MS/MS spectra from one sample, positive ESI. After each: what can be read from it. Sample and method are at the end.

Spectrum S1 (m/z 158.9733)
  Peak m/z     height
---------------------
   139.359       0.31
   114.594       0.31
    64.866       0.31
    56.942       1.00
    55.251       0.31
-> Probably not a sample metabolite as such: iron adduct ion, FeC4H7O3+. This scan alone may not settle the call. It comes off at 1752 s. CE 20.

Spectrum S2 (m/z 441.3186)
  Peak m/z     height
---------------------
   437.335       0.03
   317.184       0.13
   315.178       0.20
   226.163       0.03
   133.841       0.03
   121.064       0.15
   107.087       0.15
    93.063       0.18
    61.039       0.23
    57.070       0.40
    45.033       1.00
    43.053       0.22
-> Fragments with one fitting formula: 57.070 C4H9+, 45.033 C2H5O+. Formula candidates: C25H45O6+, score 0.46. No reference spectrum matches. It comes off at 1752 s. CE 20.

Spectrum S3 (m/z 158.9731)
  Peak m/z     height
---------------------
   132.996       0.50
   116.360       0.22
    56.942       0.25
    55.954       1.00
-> Reads as inorganic or metal-containing ion. This scan alone may not settle the call. It comes off at 1753 s. CE 20.

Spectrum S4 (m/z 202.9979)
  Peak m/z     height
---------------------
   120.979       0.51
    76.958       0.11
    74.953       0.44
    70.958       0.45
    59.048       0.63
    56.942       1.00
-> Reads as inorganic or metal-containing ion. It comes off at 1753 s. CE 20.

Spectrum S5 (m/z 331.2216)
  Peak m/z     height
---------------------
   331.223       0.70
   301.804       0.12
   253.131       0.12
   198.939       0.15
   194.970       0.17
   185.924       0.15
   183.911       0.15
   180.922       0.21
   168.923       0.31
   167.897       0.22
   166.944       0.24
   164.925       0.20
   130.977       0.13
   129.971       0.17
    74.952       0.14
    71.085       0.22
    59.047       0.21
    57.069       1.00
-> Fragments with one fitting formula: 71.085 C5H11+, 57.069 C4H9+. No confident formula. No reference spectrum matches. It comes off at 1754 s. CE 20.

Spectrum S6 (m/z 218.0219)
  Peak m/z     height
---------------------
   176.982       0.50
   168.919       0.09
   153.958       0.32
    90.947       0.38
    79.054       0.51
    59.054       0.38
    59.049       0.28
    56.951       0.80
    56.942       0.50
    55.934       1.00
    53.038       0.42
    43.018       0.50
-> Reads as inorganic or metal-containing ion. This scan alone may not settle the call. It comes off at 1756 s. CE 20.

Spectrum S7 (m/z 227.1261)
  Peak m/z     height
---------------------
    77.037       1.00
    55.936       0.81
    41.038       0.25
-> Tentative composition C12H19O4+. Possibly formed in the source. Much of the strong signal is not assigned to this ion. It comes off at 1757 s. CE 20.

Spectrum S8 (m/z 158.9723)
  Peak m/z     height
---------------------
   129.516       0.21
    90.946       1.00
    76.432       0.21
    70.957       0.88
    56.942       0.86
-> Probably not a sample metabolite as such: iron adduct ion, FeC4H7O3+. This scan alone may not settle the call. It comes off at 1757 s. CE 20.

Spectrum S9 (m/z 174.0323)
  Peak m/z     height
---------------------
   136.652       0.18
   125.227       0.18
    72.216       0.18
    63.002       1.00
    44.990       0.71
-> Tentative composition C5H8N3O2S+. This scan alone may not settle the call. Much of the strong signal is not assigned to this ion. It comes off at 1757 s. CE 20.

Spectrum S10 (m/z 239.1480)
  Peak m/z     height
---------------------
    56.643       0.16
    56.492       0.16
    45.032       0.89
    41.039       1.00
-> [M+H]+ of C10H22O6, probably pentaethylene glycol, OCCOCCOCCOCCOCCO. This scan alone may not settle the call. It comes off at 1758 s. CE 20.
Ranked candidates for C10H22O6 [M+H]+: pentaethylene glycol, OCCOCCOCCOCCOCCO: 0.72; none of these: 0.28
Fragment ions: m/z 45.032 C2H5O+; m/z 41.039 C3H5+

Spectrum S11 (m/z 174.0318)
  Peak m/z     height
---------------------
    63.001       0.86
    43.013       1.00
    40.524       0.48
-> Tentative composition C5H8N3O2S+. This scan alone may not settle the call. Much of the strong signal is not assigned to this ion. It comes off at 1758 s. CE 20.

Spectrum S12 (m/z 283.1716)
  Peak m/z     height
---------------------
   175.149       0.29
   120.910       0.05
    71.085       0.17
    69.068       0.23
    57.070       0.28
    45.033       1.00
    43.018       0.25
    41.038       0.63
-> Fragments with one fitting formula: 71.085 C5H11+, 57.070 C4H9+, 45.033 C2H5O+, 43.018 C2H3O+, 41.038 C3H5+. Formula candidates: C16H27O2S+, score 0.33. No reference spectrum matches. The spectrum may be mixed. It comes off at 1758 s. CE 20.

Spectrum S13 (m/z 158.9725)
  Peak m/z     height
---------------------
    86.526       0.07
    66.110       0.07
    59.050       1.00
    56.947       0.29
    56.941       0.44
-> Reads as inorganic or metal-containing ion. It comes off at 1758 s. CE 20.

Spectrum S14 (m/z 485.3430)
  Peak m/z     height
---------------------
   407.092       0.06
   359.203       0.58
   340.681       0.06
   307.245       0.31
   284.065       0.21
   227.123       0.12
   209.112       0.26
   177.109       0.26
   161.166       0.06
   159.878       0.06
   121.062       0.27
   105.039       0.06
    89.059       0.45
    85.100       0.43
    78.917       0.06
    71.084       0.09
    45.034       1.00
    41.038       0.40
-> Fragments with one fitting formula: 89.059 C4H9O2+, 45.034 C2H5O+, 41.038 C3H5+. No confident formula. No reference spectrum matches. It comes off at 1758 s. CE 20.

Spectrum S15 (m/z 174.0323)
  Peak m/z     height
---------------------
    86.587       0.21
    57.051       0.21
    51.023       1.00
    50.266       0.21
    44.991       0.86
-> Tentative composition C5H8N3O2S+. This scan alone may not settle the call. Much of the strong signal is not assigned to this ion. It comes off at 1758 s. CE 20.

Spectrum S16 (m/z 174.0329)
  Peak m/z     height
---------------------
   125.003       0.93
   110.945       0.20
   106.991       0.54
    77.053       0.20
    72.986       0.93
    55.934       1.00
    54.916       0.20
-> Tentative composition C5H8N3O2S+. This scan alone may not settle the call. Much of the strong signal is not assigned to this ion. It comes off at 1760 s. CE 20.

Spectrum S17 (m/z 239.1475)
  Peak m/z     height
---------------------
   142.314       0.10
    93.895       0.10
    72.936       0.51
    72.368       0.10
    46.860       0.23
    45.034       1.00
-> [M+H]+ of C10H22O6, probably pentaethylene glycol, OCCOCCOCCOCCOCCO. Likely class: Organooxygen compounds. This scan alone may not settle the call. It comes off at 1761 s. CE 20.
Ranked candidates for C10H22O6 [M+H]+: pentaethylene glycol, OCCOCCOCCOCCOCCO: 0.72; none of these: 0.28
Fragment ions: m/z 45.034 C2H5O+

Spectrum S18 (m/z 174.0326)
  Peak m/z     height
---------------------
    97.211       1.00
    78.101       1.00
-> Tentative composition C5H8N3O2S+. This scan alone may not settle the call. Much of the strong signal is not assigned to this ion. It comes off at 1762 s. CE 20.

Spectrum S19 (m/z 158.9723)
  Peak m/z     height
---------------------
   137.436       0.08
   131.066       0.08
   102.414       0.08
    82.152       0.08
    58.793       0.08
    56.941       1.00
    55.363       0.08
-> Probably not a sample metabolite as such: iron adduct ion, FeC4H7O3+. This scan alone may not settle the call. It comes off at 1763 s. CE 20.

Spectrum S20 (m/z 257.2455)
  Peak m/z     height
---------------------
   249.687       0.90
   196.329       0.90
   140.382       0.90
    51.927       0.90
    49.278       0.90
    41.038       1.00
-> The ion is C16H33O2+. This scan alone may not settle the call. Much of the strong signal is not assigned to this ion. It comes off at 1763 s. CE 20.

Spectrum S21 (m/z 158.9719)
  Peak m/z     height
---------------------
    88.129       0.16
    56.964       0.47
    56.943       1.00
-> Reads as inorganic or metal-containing ion. This scan alone may not settle the call. It comes off at 1764 s. CE 20.

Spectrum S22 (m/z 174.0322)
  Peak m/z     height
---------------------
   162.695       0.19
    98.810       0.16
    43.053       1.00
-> Tentative composition C5H8N3O2S+. This scan alone may not settle the call. It comes off at 1765 s. CE 20.

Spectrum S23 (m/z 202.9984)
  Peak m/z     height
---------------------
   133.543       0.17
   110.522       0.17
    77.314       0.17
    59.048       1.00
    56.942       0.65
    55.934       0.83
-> Reads as inorganic or metal-containing ion. This scan alone may not settle the call. It comes off at 1766 s. CE 20.

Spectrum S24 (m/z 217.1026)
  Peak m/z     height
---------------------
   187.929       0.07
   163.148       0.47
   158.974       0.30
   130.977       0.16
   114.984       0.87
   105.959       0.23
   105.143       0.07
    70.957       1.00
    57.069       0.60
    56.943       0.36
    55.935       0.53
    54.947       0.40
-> Reads as inorganic or metal-containing ion. This scan alone may not settle the call. It comes off at 1766 s. CE 20.

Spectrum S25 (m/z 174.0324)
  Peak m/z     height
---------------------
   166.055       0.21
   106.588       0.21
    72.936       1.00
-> Tentative composition C5H8N3O2S+. This scan alone may not settle the call. Much of the strong signal is not assigned to this ion. It comes off at 1766 s. CE 20.

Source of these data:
Organism: Homo sapiens
MS platform: Bruker TIMS tof MS
Study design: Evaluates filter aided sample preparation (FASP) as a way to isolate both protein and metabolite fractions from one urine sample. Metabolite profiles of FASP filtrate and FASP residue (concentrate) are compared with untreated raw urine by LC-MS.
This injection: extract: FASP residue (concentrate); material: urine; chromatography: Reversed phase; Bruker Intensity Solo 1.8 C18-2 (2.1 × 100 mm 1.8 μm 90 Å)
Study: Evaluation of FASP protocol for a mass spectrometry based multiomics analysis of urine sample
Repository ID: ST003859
